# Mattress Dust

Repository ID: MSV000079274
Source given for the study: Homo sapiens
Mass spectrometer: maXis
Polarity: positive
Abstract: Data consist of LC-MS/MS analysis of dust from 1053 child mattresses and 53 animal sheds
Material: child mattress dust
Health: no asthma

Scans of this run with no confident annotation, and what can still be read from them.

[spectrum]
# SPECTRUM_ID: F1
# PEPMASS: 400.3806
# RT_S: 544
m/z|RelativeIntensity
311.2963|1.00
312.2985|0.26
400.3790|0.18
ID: [M]+ of C24H50NO3; a weak lead is 2-hydroxyethyl-dimethyl-(2-octadecanoyloxyethyl)azanium, CCCCCCCCCCCCCCCCCC(=O)OCC[N+](C)(C)CCO or something close to it. Confidence 0.59.
Ranked candidates for C24H50NO3 [M]+: 2-hydroxyethyl-dimethyl-(2-octadecanoyloxyethyl)azanium, CCCCCCCCCCCCCCCCCC(=O)OCC[N+](C)(C)CCO: 0.59 | none of these: 0.41
Assigned peaks: 400.3790 C24H50NO3+ (precursor) | 311.2963 C20H39O2+

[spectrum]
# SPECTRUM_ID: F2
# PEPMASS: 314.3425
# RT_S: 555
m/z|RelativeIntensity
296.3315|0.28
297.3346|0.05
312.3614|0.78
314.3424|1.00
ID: Tentative composition C20H44NO+.

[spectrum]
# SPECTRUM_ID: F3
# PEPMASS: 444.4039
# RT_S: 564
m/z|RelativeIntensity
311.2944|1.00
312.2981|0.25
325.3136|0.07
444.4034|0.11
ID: Tentative composition C26H54NO4+. Confidence 0.68.
Ranked candidates for C26H54NO4 [M]+: CCCCCCCCCCCCCCCCCC(=O)OCC[N+](C)(C)CCOCCO (in silico): 0.11 | none of these: 0.89
Assigned peaks: 444.4034 C26H54NO4+ (precursor) | 325.3136 C21H41O2+ | 311.2944 C20H39O2+

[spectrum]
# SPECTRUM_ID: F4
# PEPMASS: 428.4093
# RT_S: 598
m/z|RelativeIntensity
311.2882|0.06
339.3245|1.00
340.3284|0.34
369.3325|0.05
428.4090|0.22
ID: Likely formula C26H54NO3 ([M]+, ion C26H54NO3+). Confidence 0.82.
Ranked candidates for C26H54NO3 [M]+: CCCCCCCCCCCCCCCCCCCC(=O)OCC[N+](C)(C)CCO (in silico): 0.14 | none of these: 0.86
Assigned peaks: 428.4090 C26H54NO3+ (precursor) | 369.3325 C23H45O3+ | 339.3245 C22H43O2+

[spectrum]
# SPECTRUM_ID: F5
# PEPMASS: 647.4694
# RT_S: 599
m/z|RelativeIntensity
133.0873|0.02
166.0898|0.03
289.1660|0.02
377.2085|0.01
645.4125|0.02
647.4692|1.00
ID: Tentative composition C33H68NaO10+. A better scan would help confirm this.

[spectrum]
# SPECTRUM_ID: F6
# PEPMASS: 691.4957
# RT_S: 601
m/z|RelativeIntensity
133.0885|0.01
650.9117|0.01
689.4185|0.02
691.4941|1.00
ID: Tentative composition C35H72NaO11+. This ion alone may not settle the call.

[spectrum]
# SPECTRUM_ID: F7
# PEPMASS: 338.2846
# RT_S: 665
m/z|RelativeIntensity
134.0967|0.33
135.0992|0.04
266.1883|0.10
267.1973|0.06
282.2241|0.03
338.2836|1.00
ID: [M+H]+ of C24H35N, probably CC(C)(C)CC(C)(C)c1ccc(Nc2ccc(C(C)(C)C)cc2)cc1. Class: Benzene and substituted derivatives. Confidence 0.75.
Ranked candidates for C24H35N [M+H]+: CC(C)(C)CC(C)(C)c1ccc(Nc2ccc(C(C)(C)C)cc2)cc1: 0.75 | none of these: 0.25
Assigned peaks: 338.2836 C24H36N+ (precursor) | 282.2241 C20H28N+ | 266.1883 C19H24N+ | 134.0967 C9H12N+

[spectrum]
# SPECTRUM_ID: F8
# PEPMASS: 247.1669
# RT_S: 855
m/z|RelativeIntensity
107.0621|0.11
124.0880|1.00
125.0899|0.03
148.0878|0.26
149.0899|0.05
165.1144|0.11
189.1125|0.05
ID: Tentative composition C12H19N6+. Confidence 0.74.
Assigned peaks: 189.1125 C10H13N4+ | 165.1144 C8H13N4+ | 148.0878 C8H10N3+ | 124.0880 C6H10N3+ | 107.0621 C6H7N2+
